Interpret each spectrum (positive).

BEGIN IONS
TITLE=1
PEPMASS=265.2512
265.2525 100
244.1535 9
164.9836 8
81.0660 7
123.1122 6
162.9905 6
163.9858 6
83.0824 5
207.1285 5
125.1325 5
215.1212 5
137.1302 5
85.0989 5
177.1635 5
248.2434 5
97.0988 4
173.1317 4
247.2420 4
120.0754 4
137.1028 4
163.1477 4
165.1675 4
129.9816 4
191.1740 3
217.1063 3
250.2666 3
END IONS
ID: Tentative composition C18H33O+. Eluted at 9.8 min.

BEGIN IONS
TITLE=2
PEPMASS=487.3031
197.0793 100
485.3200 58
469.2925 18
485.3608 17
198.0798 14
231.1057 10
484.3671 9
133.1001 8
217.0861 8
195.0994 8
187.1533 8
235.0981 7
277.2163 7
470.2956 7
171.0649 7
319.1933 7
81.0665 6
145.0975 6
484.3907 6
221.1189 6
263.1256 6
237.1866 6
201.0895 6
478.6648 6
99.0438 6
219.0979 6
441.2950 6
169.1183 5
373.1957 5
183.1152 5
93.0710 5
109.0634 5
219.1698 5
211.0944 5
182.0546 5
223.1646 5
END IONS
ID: The ion is C29H43O6+. A better scan would help confirm this. Confidence 0.91. Eluted at 9.7 min.
Peaks:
  99.0438 = C5H7O2+
  109.0634 = C7H9O+
  133.1001 = C10H13+
  171.0649 = C8H11O4+
  183.1152 = C14H15+
  195.0994 = C11H15O3+
  197.0793 = C10H13O4+
  201.0895 = C13H13O2+
  211.0944 = C11H15O4+
  263.1256 = C15H19O4+
  441.2950 = C28H41O4+ (CH2O2 lost)
  469.2925 = C29H41O5+ (H2O lost)

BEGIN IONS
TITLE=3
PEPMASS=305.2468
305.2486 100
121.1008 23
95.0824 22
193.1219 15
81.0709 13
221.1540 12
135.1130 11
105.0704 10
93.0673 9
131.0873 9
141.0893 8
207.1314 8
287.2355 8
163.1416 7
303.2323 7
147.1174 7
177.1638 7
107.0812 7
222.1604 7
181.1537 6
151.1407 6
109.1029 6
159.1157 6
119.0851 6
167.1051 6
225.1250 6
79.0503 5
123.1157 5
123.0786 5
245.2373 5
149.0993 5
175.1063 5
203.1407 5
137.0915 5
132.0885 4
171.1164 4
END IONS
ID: Precursor loses H2O to 287.2355. By mass alone: 159.1157 C12H15+, 123.1157 C9H15+, 121.1008 C9H13+, 119.0851 C9H11+. No confident formula. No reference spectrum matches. Eluted at 9.8 min.

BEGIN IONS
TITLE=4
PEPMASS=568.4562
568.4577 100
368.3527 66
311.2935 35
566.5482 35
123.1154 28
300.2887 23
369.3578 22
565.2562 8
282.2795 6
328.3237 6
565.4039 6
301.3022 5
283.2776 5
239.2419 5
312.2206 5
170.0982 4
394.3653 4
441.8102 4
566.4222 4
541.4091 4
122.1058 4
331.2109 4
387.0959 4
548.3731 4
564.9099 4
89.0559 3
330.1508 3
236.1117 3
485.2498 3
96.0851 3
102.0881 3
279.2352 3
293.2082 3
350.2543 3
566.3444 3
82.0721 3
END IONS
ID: Tentative composition C33H62NO6+. A better scan would help confirm this. Eluted at 9.6 min.

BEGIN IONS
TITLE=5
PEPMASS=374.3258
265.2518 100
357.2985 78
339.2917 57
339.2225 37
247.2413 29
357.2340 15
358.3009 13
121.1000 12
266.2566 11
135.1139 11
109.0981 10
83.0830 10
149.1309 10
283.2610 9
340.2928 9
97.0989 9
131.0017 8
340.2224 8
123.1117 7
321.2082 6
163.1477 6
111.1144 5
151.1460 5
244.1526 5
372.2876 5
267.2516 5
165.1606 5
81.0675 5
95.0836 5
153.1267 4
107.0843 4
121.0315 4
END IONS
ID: C21H44NO4+; most likely C21H40O4 as [M+NH4]+. No structure assigned. Class: Glycerolipids. A better scan would help confirm this. Confidence 0.92. Eluted at 9.9 min.
Peaks:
  107.0843 = C8H11+
  121.1000 = C9H13+
  149.1309 = C11H17+
  153.1267 = C10H17O+
  163.1477 = C12H19+
  247.2413 = C18H31+ (C3H13NO4 lost)
  265.2518 = C18H33O+ (C3H11NO3 lost)
  283.2610 = C18H35O2+ (C3H9NO2 lost)
  357.2985 = C21H41O4+ (NH3 lost)

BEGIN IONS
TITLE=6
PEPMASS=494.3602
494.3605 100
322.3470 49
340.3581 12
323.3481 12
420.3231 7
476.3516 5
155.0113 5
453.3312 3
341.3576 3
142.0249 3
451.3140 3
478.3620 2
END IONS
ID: The ion is C25H53NO6P+. A better scan would help confirm this. Eluted at 9.6 min.

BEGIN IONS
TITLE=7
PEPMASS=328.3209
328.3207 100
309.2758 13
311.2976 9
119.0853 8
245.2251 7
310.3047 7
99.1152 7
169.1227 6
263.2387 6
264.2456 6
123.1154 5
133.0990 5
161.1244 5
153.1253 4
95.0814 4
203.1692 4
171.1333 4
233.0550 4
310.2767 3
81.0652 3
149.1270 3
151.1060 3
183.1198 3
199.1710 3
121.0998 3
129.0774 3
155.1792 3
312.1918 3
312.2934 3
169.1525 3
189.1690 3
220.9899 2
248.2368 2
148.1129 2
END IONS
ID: Tentative composition C20H42NO2+. Eluted at 10.0 min.

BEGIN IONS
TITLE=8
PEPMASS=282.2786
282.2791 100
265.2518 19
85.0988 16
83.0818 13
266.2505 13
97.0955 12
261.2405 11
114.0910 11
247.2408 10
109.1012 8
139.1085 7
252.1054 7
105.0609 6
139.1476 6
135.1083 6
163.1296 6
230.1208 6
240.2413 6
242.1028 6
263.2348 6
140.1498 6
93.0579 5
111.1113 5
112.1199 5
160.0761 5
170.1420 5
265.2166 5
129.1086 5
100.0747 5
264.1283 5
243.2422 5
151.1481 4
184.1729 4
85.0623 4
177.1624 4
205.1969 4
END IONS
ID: The ion is C18H36NO+. Eluted at 9.7 min.

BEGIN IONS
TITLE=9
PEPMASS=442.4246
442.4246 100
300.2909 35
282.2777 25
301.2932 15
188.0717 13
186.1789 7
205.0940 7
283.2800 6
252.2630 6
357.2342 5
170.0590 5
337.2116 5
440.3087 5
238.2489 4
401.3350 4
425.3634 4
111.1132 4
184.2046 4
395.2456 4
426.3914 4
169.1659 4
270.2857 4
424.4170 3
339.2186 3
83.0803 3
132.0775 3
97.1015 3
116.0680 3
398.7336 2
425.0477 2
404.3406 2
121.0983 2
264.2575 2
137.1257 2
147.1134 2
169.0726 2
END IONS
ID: Tentative composition C27H56NO3+. Eluted at 9.9 min.

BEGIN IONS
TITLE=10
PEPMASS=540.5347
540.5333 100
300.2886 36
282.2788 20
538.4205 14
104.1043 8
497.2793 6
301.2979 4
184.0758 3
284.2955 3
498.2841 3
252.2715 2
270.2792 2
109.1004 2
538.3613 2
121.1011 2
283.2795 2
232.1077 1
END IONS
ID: A weak lead: Cer 34:0;O2, C34H69NO3, [M+H]+. A better scan would help confirm this. Confidence 0.54. Eluted at 9.8 min.
Peaks:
  109.1004 = C8H13+
  121.1011 = C9H13+
  282.2788 = C18H36NO+
  300.2886 = C18H38NO2+
  540.5333 = precursor

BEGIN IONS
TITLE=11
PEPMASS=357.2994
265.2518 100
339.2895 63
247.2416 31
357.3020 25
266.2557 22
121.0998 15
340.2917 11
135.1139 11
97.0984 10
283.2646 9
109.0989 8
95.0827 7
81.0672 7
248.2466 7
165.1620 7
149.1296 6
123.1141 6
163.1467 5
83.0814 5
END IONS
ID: The ion is C21H41O4+. A better scan would help confirm this. Confidence 0.98. Eluted at 9.9 min.
Peaks:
  121.0998 = C9H13+
  163.1467 = C12H19+ (C9H22O4 lost)
  165.1620 = C12H21+ (C9H20O4 lost)
  247.2416 = C18H31+ (C3H10O4 lost)
  265.2518 = C18H33O+ (C3H8O3 lost)
  357.3020 = precursor

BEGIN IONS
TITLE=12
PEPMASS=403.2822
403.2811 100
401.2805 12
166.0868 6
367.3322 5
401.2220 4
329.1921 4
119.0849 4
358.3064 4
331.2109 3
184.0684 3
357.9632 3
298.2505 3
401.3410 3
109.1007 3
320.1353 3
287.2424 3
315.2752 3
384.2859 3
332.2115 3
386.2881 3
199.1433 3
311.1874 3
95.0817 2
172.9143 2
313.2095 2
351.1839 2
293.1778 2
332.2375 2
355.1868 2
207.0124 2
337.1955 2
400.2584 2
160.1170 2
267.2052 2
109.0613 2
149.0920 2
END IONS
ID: Tentative composition C23H40NaO4+. Another ion of the same compound would help confirm this. Eluted at 9.6 min.

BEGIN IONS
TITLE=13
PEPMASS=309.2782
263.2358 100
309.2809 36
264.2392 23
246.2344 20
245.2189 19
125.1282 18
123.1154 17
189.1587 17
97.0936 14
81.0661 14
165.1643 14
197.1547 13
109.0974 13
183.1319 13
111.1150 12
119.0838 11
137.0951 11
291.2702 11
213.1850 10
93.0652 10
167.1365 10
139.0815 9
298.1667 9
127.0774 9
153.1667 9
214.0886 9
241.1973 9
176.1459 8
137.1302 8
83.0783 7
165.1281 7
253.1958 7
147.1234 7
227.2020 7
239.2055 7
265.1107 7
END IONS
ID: The ion is C20H37O2+. Eluted at 9.9 min.

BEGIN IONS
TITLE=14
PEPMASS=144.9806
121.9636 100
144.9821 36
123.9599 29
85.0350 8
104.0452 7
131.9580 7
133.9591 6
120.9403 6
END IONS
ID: Reads as inorganic or metal-containing ion. Confidence 0.80. Eluted at 9.6 min.

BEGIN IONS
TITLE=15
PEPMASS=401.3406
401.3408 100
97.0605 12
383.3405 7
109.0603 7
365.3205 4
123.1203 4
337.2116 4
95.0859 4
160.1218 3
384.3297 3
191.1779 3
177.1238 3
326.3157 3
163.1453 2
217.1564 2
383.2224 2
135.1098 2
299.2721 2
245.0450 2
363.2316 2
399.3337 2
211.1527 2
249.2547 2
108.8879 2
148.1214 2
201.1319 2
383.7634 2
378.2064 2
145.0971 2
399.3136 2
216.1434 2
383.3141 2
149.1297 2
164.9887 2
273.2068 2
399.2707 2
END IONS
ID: Tentative composition C27H45O2+. Eluted at 9.9 min.

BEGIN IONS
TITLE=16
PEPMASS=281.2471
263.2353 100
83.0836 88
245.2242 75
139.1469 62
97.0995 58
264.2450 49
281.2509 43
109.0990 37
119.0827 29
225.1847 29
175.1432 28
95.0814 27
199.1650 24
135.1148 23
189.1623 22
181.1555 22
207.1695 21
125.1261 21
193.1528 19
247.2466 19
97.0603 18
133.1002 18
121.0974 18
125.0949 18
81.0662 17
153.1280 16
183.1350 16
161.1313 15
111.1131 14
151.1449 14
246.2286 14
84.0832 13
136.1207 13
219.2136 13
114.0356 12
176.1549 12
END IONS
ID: A weak lead: FA 18:2, C18H32O2, [M+H]+. Much of the strong signal is not assigned to this ion. Eluted at 9.9 min.

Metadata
Organism: Mus musculus
MS platform: maXis
Preparation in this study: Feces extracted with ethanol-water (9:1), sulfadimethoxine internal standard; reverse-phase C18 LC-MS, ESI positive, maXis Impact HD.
Strain: C57Bl/6
Treatment: high-fat diet
Antibiotics: none
Time: 11 months
Genotype: Iga knockout
Health: NASH, HCC, no IgA
Material: feces
Extract: ethanol-water (9:1)
Method: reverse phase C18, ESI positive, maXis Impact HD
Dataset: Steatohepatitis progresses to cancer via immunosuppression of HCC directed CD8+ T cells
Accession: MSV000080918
